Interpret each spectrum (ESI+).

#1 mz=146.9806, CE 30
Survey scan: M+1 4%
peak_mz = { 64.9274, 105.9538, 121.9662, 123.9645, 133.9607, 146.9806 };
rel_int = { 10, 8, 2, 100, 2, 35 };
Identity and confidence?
Likely magnesium adduct ion: MgC2H4N2O2Cl+. Retention time: 410 s.

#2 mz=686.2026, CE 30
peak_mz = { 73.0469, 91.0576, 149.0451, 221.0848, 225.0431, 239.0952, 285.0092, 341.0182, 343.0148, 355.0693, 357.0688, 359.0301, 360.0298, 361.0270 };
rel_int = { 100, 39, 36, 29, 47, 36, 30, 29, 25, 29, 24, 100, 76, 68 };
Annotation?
Reads as siloxane background ion. The spectrum may be mixed. Retention time: 412 s.

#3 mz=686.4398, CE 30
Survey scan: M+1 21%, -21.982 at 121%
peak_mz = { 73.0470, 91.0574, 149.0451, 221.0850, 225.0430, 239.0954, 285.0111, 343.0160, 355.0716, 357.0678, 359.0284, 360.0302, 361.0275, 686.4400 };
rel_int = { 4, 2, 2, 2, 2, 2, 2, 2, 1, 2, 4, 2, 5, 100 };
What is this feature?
Reads as siloxane background ion. Retention time: 411 s.

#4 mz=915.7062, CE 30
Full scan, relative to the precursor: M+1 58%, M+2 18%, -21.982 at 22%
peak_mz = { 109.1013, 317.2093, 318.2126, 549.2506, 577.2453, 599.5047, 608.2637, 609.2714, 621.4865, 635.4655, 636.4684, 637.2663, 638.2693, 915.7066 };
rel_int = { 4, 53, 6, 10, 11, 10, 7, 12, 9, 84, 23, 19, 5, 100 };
assignment = ["C8H13+", "C18H30NaO3+", "", "", "", "C39H67O4+", "", "", "C39H66NaO4+", "C39H64NaO5+", "", "", "", "C57H96NaO7+ precursor"]
Best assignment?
Best ion formula, uncertain: C57H96NaO7+. Retention time: 413 s.

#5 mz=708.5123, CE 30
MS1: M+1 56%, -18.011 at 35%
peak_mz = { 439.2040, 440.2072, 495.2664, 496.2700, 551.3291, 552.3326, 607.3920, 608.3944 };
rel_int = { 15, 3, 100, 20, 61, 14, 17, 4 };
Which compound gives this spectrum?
Formula candidates: C44H71NO4P+ (71% of fragment height). Retention time: 414 s.

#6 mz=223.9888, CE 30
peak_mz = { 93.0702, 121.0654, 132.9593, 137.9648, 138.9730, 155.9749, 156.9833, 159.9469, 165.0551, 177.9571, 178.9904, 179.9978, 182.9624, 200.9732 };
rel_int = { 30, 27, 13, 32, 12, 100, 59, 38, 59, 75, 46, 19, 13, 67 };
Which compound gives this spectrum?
Reads as inorganic or metal-containing ion. Retention time: 413 s.

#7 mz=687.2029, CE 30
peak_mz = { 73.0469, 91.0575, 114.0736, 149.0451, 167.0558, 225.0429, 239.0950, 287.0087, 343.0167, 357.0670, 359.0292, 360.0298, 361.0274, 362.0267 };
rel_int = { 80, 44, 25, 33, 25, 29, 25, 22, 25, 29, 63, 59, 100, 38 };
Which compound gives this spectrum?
Reads as siloxane background ion. The spectrum may be mixed. Retention time: 413 s.

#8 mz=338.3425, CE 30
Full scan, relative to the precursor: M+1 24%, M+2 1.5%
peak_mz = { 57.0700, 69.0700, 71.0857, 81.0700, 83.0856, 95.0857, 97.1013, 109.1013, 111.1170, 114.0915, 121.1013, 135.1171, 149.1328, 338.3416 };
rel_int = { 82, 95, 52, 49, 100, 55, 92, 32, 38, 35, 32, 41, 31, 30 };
assignment = ["C4H9+", "C5H9+", "C5H11+", "C6H9+", "C6H11+", "C7H11+", "C7H13+", "C8H13+", "C8H15+", "C6H12NO+", "C9H13+", "C10H15+", "C11H17+", "C22H44NO+ precursor"]
What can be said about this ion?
Likely formula C22H43NO ([M+H]+, ion C22H44NO+). Retention time: 412 s.

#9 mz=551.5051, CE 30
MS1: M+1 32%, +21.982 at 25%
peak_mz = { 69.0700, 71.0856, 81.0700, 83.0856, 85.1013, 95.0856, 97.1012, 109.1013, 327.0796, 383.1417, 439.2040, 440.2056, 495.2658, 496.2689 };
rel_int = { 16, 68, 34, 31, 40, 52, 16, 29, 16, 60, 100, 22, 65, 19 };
assignment = ["C5H9+", "C5H11+", "C6H9+", "C6H11+", "C6H13+", "C7H11+", "C7H13+", "C8H13+", "", "", "", "", "", ""]
Which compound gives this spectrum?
The ion is C35H67O4+. Retention time: 412 s.

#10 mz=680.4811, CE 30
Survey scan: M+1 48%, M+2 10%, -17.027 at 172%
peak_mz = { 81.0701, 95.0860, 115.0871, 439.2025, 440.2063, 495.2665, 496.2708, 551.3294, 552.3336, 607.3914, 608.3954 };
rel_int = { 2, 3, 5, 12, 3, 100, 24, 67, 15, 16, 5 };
assignment = ["", "", "", "", "", "C30H40O4P+", "", "C34H48O4P+", "", "C38H56O4P+ (C4H11N lost)", ""]
Which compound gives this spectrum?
Tentatively Tris(2,4-di-tert-butylphenyl)phosphate, CC(C)(C)c1ccc(OP(=O)(Oc2ccc(C(C)(C)C)cc2C(C)(C)C)Oc2ccc(C(C)(C)C)cc2C(C)(C)C)c(C(C)(C)C)c1 or a related isomer (C42H63O4P, [M+NH4]+). Retention time: 414 s.
Structure candidates for C42H63O4P [M+NH4]+, most likely first: 43% Tris(2,4-di-tert-butylphenyl)phosphate, CC(C)(C)c1ccc(OP(=O)(Oc2ccc(C(C)(C)C)cc2C(C)(C)C)Oc2ccc(C(C)(C)C)cc2C(C)(C)C)c(C(C)(C)C)c1; 5% tris(3,5-ditert-butylphenyl) phosphate, CC(C)(C)c1cc(OP(=O)(Oc2cc(C(C)(C)C)cc(C(C)(C)C)c2)Oc2cc(C(C)(C)C)cc(C(C)(C)C)c2)cc(C(C)(C)C)c1; 52% not listed

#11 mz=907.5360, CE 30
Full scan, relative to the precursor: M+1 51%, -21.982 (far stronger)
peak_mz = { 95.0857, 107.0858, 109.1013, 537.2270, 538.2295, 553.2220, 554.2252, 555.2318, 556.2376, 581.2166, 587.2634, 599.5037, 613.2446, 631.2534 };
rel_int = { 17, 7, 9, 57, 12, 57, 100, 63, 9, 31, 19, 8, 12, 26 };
assignment = ["C7H11+", "C8H11+", "C8H13+", "", "", "C33H30N4NaO3+", "", "", "", "C34H30N4NaO4+", "C34H36N4NaO4+", "", "", "C35H36N4NaO6+"]
What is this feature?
Best ion formula, uncertain: C55H72N4NaO6+. Likely class: Tetrapyrroles and derivatives. Another ion of the same compound would help confirm this. Retention time: 411 s.

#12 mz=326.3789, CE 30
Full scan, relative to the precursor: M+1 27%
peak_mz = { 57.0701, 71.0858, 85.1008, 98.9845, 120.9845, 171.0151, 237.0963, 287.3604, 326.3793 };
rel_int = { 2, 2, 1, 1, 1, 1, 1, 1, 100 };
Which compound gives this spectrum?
Best ion formula, uncertain: C22H48N+. A better scan would help confirm this. Retention time: 412 s.

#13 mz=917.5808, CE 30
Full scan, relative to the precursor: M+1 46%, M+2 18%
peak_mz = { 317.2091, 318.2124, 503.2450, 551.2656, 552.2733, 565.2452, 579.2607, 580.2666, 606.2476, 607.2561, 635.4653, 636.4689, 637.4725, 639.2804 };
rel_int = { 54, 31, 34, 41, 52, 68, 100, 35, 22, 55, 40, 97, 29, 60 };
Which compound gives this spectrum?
Unknown. Retention time: 413 s.

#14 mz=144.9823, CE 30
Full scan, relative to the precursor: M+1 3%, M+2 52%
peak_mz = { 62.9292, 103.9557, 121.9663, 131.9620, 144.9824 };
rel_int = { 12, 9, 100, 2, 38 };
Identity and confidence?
Reads as inorganic or metal-containing ion. Retention time: 410 s.

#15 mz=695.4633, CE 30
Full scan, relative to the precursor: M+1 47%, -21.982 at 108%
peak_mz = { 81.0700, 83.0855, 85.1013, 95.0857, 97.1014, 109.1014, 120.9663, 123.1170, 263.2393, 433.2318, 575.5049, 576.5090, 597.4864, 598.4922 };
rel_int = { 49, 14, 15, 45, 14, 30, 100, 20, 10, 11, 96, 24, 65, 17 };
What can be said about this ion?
The ion is C37H69NaO8P+. Retention time: 412 s.

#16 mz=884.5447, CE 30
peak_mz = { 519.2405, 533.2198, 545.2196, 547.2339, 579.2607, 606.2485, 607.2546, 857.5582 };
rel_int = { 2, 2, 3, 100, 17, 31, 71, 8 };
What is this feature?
Tentatively C=CC1=C(C=O)c2cc3[nH]c(cc4nc(c5c6[nH]c(cc1n2)c(C)c6C(=O)C5C(=O)OC)C(CCC(=O)OCC=C(C)CCCC(C)CCCC(C)CCCC(C)C)C4C)c(C)c3C=C or a related isomer (C55H70N4O6, [M+H]+). Likely class: Tetrapyrroles and derivatives. The selected precursor is its M+1 isotope peak. Retention time: 414 s.

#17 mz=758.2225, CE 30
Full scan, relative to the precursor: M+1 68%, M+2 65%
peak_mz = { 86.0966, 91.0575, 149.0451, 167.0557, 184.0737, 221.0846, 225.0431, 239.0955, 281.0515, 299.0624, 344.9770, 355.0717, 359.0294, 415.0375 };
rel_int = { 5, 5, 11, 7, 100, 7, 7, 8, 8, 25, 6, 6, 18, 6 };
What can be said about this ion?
Reads as siloxane background ion. Retention time: 411 s.

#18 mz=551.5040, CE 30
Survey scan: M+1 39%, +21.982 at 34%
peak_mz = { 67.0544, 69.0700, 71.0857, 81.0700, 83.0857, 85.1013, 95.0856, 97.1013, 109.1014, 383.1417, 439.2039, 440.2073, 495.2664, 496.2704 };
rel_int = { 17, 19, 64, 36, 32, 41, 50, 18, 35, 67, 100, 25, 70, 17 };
assignment = ["C5H7+", "C5H9+", "C5H11+", "C6H9+", "C6H11+", "C6H13+", "C7H11+", "C7H13+", "C8H13+", "", "", "", "", ""]
What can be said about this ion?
The ion is C35H67O4+. Retention time: 411 s.

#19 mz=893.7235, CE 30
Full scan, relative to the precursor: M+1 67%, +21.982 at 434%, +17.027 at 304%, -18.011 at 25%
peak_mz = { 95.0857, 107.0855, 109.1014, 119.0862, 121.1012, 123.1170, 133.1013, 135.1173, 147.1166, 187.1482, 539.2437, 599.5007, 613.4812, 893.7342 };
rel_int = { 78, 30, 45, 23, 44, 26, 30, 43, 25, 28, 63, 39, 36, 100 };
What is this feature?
By mass alone: 147.1166 C11H15+, 135.1173 C10H15+, 133.1013 C10H13+, 123.1170 C9H15+, 121.1012 C9H13+, 119.0862 C9H11+, 109.1014 C8H13+, 107.0855 C8H11+, 95.0857 C7H11+. Retention time: 414 s.

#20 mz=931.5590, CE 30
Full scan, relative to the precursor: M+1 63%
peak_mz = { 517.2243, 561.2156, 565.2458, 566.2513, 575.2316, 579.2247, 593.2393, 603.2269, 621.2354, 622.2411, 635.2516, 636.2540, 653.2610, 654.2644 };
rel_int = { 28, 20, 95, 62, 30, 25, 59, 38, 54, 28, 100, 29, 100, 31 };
assignment = ["", "", "C33H33N4O5+", "C30H36N3O8+", "", "C33H31N4O6+", "C34H33N4O6+", "C37H33NO7+•", "C35H33N4O7+", "", "C36H35N4O7+", "", "C36H37N4O8+", ""]
Which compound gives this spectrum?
Best ion formula, uncertain: C56H75N4O8+. Retention time: 411 s.
Structure candidates for C56H74N4O8 [M+H]+, most likely first: 16% C=CC1=C(C)C2=NC1=CC1=NC(=C(CC)C1=CO)C=C1N=C3C(=C1C)C(=O)OC(OC)(C(=O)OC)C3=C1NC(=C2)C(C)C1CCC(=O)OCC=C(C)CCCC(C)CCCC(C)CCCC(C)C; 13% C=CC1=C(C)C2=NC1=CC1=NC(=C(CC)C1=CO)C=C1N=C(C(C(=O)OC)=C1C)C(C(=O)C(=O)OC)=C1NC(=C2)C(C)C1CCC(=O)OCC=C(C)CCCC(C)CCCC(C)CCCC(C)C; 71% not listed

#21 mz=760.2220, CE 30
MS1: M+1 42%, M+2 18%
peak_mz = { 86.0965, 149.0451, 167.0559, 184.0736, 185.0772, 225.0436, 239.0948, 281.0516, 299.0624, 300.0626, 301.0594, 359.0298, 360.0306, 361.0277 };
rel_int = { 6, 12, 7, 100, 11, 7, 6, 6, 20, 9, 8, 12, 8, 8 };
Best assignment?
Reads as siloxane background ion. Retention time: 413 s.

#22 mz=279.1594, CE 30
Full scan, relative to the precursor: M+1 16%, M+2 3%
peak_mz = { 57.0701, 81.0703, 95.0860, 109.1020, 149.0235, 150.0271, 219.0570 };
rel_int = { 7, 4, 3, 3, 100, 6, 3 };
assignment = ["C4H9+", "", "", "", "C8H5O3+", "", ""]
Which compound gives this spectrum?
Tentatively Dibutyl phthalate, CCCCOC(=O)c1ccccc1C(=O)OCCCC or a related isomer (C16H22O4, [M+H]+). Retention time: 414 s.
Structure candidates for C16H22O4 [M+H]+, most likely first: 67% Dibutyl phthalate, CCCCOC(=O)c1ccccc1C(=O)OCCCC; 8% Diisobutyl phthalate, CC(C)COC(=O)c1ccccc1C(=O)OCC(C)C; 25% not listed

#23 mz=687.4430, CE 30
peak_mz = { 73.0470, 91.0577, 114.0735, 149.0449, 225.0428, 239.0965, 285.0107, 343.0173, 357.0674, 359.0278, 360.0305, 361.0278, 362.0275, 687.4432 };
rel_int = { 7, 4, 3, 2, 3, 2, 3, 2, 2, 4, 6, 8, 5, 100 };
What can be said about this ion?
By mass alone: 149.0449 C5H9O5+. The spectrum may be mixed. Retention time: 412 s.

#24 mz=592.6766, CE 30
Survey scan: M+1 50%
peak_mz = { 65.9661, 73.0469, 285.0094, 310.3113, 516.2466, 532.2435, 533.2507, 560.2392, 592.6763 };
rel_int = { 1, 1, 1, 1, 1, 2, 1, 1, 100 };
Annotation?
Reads as siloxane background ion. A better scan would help confirm this. Retention time: 413 s.

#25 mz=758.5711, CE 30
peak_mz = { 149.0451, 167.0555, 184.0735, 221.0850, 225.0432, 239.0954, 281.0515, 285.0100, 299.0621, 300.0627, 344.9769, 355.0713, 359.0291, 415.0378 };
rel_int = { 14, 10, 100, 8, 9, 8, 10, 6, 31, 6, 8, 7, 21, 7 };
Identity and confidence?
By mass alone: 149.0451 C5H9O5+. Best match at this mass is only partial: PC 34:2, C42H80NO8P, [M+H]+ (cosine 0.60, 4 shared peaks). The spectrum may be mixed. Retention time: 414 s.

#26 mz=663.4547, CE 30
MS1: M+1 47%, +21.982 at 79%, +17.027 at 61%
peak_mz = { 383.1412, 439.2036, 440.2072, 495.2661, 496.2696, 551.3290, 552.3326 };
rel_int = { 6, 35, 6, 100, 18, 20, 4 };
assignment = ["C22H24O4P+", "C26H32O4P+", "", "C30H40O4P+", "", "C34H48O4P+", ""]
Identity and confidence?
Likely Tris(2,4-di-tert-butylphenyl)phosphate, CC(C)(C)c1ccc(OP(=O)(Oc2ccc(C(C)(C)C)cc2C(C)(C)C)Oc2ccc(C(C)(C)C)cc2C(C)(C)C)c(C(C)(C)C)c1 (C42H63O4P, [M+H]+). Likely class: Organic phosphoric acids and derivatives. Retention time: 412 s.
Structure candidates for C42H63O4P [M+H]+, most likely first: 83% Tris(2,4-di-tert-butylphenyl)phosphate, CC(C)(C)c1ccc(OP(=O)(Oc2ccc(C(C)(C)C)cc2C(C)(C)C)Oc2ccc(C(C)(C)C)cc2C(C)(C)C)c(C(C)(C)C)c1; 17% not listed

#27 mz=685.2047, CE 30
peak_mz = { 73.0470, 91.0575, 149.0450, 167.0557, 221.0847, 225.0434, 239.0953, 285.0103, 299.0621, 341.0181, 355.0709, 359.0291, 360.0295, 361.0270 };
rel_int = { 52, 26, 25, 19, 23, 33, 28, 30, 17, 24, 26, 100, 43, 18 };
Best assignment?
Reads as siloxane background ion. The spectrum may be mixed. Retention time: 411 s.

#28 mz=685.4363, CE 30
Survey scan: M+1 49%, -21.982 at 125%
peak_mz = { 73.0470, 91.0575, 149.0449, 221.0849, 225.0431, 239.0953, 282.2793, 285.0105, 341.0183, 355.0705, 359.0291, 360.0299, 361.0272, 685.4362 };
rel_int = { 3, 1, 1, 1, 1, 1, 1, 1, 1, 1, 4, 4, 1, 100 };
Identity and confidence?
Reads as siloxane background ion. Retention time: 411 s.

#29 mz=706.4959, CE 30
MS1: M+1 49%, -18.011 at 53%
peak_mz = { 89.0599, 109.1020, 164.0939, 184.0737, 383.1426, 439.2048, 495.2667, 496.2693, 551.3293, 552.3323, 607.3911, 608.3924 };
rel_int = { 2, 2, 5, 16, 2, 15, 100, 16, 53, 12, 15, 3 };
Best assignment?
Formula candidates: C44H69NO4P+ (70% of fragment height). Retention time: 411 s.

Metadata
Instrument: Thermo Orbitrap Exploris 120
Treatment: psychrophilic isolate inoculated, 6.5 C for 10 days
Method: positive ion mode
Material: sterilized milk culture
Group: psychrophile
Strain: isolate B61
This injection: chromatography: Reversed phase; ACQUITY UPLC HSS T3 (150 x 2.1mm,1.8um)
Project: Community structure and metabolite profiles of psychrophiles and thermophiles in bovine raw milk from arid inland areas
